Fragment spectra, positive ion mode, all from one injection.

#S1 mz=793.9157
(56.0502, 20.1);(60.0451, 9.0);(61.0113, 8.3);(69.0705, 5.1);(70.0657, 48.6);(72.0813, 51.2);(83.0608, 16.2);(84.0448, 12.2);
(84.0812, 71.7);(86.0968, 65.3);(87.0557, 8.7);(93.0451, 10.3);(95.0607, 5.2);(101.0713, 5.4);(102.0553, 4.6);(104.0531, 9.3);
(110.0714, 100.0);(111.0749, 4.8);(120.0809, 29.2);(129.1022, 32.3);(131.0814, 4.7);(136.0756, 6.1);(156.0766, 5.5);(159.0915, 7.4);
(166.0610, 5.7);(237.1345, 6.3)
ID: Small ions: 159.0915 C10H11N2+, 156.0766 C6H10N3O2+, 120.0809 C8H10N+, 110.0714 C5H8N3+, 101.0713 C4H9N2O+, 95.0607 C5H7N2+, 93.0451 C5H5N2+, 87.0557 C3H7N2O+, 86.0968 C5H12N+, 84.0812 C5H10N+, 84.0448 C4H6NO+, 83.0608 C4H7N2+, 72.0813 C4H10N+, 70.0657 C4H8N+, 69.0705 C5H9+, 60.0451 C2H6NO+, 56.0502 C3H6N+. No formula scored well. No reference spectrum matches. RT 2.5 min.

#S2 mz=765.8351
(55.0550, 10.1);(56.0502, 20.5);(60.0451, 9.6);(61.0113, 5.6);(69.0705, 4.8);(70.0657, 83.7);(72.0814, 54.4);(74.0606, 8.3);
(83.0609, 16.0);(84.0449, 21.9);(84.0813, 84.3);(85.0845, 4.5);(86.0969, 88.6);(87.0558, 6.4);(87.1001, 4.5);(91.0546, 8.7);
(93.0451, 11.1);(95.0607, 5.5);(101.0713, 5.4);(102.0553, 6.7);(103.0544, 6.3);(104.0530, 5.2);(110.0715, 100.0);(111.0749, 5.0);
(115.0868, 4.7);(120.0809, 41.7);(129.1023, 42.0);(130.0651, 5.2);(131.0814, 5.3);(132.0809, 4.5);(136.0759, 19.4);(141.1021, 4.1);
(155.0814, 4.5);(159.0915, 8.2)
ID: Small ions: 159.0915 C10H11N2+, 131.0814 C5H11N2O2+, 130.0651 C9H8N+, 120.0809 C8H10N+, 110.0715 C5H8N3+, 103.0544 C8H7+, 102.0553 C4H8NO2+, 101.0713 C4H9N2O+, 95.0607 C5H7N2+, 93.0451 C5H5N2+, 91.0546 C7H7+, 87.0558 C3H7N2O+, 86.0969 C5H12N+, 84.0813 C5H10N+, 84.0449 C4H6NO+, 83.0609 C4H7N2+, 74.0606 C3H8NO+, 72.0814 C4H10N+, 70.0657 C4H8N+, 60.0451 C2H6NO+, 56.0502 C3H6N+, 55.0550 C4H7+. No formula scored well. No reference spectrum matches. RT 2.5 min.

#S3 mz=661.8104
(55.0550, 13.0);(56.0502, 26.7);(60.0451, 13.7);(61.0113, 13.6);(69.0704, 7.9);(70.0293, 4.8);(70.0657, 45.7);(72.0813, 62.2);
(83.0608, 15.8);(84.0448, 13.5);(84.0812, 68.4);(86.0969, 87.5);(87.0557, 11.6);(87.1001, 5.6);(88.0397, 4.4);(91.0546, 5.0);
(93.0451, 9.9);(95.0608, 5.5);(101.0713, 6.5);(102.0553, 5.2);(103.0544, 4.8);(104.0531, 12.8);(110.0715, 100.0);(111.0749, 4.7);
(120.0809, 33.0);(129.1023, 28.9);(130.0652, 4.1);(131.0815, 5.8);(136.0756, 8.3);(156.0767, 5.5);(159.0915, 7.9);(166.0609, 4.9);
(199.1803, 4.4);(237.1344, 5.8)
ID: Small ions: 159.0915 C10H11N2+, 156.0767 C6H10N3O2+, 131.0815 C5H11N2O2+, 120.0809 C8H10N+, 110.0715 C5H8N3+, 102.0553 C4H8NO2+, 101.0713 C4H9N2O+, 95.0608 C5H7N2+, 93.0451 C5H5N2+, 91.0546 C7H7+, 87.0557 C3H7N2O+, 86.0969 C5H12N+, 84.0812 C5H10N+, 84.0448 C4H6NO+, 83.0608 C4H7N2+, 72.0813 C4H10N+, 70.0657 C4H8N+, 69.0704 C5H9+, 60.0451 C2H6NO+, 56.0502 C3H6N+, 55.0550 C4H7+. No formula scored well. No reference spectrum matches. RT 2.5 min.

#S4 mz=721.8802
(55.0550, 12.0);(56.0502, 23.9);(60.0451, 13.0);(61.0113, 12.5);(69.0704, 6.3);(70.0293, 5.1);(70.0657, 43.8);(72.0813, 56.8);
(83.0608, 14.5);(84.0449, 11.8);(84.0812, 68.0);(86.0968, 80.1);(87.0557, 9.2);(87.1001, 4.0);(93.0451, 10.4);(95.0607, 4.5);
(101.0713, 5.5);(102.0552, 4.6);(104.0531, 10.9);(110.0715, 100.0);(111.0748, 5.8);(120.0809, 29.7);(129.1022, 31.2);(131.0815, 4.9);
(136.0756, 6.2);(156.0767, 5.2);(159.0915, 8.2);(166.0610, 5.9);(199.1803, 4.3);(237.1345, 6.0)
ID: Small ions: 159.0915 C10H11N2+, 156.0767 C6H10N3O2+, 120.0809 C8H10N+, 110.0715 C5H8N3+, 101.0713 C4H9N2O+, 93.0451 C5H5N2+, 87.0557 C3H7N2O+, 86.0968 C5H12N+, 84.0812 C5H10N+, 84.0449 C4H6NO+, 83.0608 C4H7N2+, 72.0813 C4H10N+, 70.0657 C4H8N+, 70.0293 C3H4NO+, 69.0704 C5H9+, 60.0451 C2H6NO+, 56.0502 C3H6N+, 55.0550 C4H7+. No formula scored well. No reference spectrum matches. RT 2.5 min.

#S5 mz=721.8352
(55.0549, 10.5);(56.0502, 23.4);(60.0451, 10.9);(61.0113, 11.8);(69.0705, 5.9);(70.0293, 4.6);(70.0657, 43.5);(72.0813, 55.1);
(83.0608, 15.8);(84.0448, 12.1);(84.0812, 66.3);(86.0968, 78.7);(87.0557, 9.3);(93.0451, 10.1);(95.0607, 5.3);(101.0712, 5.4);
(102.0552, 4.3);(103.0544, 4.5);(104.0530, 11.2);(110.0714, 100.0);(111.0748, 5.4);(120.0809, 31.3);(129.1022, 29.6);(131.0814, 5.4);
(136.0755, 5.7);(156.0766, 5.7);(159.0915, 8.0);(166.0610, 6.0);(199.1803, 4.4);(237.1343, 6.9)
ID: Small ions: 159.0915 C10H11N2+, 156.0766 C6H10N3O2+, 131.0814 C5H11N2O2+, 120.0809 C8H10N+, 110.0714 C5H8N3+, 101.0712 C4H9N2O+, 95.0607 C5H7N2+, 93.0451 C5H5N2+, 87.0557 C3H7N2O+, 86.0968 C5H12N+, 84.0812 C5H10N+, 84.0448 C4H6NO+, 83.0608 C4H7N2+, 72.0813 C4H10N+, 70.0657 C4H8N+, 69.0705 C5H9+, 60.0451 C2H6NO+, 56.0502 C3H6N+, 55.0549 C4H7+. No formula scored well. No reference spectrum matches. RT 2.5 min.

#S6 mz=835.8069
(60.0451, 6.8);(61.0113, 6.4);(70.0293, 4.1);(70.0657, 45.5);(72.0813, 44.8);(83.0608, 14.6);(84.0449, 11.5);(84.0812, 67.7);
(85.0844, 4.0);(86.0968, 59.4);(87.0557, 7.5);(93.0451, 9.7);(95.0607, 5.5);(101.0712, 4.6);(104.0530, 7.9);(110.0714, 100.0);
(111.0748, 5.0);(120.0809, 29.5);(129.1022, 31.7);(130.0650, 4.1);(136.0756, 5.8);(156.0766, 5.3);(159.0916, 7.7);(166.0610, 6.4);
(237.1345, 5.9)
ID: Small ions: 159.0916 C10H11N2+, 156.0766 C6H10N3O2+, 120.0809 C8H10N+, 110.0714 C5H8N3+, 95.0607 C5H7N2+, 93.0451 C5H5N2+, 87.0557 C3H7N2O+, 86.0968 C5H12N+, 84.0812 C5H10N+, 84.0449 C4H6NO+, 83.0608 C4H7N2+, 72.0813 C4H10N+, 70.0657 C4H8N+, 60.0451 C2H6NO+. No formula scored well. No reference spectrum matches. RT 2.5 min.

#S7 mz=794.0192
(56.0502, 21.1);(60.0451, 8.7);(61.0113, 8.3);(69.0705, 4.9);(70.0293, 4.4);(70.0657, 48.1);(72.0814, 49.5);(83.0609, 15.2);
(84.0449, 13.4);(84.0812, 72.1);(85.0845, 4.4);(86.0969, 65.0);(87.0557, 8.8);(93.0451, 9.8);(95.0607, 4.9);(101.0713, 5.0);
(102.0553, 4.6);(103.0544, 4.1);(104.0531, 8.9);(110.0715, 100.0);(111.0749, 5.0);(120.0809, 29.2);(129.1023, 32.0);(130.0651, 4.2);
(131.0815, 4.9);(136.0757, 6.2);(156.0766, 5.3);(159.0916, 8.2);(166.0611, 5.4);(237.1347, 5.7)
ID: Small ions: 159.0916 C10H11N2+, 156.0766 C6H10N3O2+, 120.0809 C8H10N+, 110.0715 C5H8N3+, 101.0713 C4H9N2O+, 93.0451 C5H5N2+, 87.0557 C3H7N2O+, 86.0969 C5H12N+, 84.0812 C5H10N+, 84.0449 C4H6NO+, 83.0609 C4H7N2+, 72.0814 C4H10N+, 70.0657 C4H8N+, 60.0451 C2H6NO+, 56.0502 C3H6N+. No formula scored well. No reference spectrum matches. RT 2.5 min.

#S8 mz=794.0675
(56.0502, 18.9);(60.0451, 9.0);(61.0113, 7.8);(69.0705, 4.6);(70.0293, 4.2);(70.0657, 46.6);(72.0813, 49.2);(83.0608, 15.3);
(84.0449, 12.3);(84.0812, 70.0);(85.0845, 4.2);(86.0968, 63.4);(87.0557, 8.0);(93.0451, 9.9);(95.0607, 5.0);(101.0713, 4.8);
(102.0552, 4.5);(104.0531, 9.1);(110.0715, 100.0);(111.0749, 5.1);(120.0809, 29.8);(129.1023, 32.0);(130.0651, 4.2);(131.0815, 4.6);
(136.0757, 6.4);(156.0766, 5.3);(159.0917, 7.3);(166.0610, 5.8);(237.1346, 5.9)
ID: Small ions: 159.0917 C10H11N2+, 156.0766 C6H10N3O2+, 120.0809 C8H10N+, 110.0715 C5H8N3+, 93.0451 C5H5N2+, 87.0557 C3H7N2O+, 86.0968 C5H12N+, 84.0812 C5H10N+, 84.0449 C4H6NO+, 83.0608 C4H7N2+, 72.0813 C4H10N+, 70.0657 C4H8N+, 60.0451 C2H6NO+, 56.0502 C3H6N+. No formula scored well. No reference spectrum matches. RT 2.5 min.

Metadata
Mass spectrometer: Q Exactive Plus
Method: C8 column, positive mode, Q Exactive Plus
Run type: blank
Data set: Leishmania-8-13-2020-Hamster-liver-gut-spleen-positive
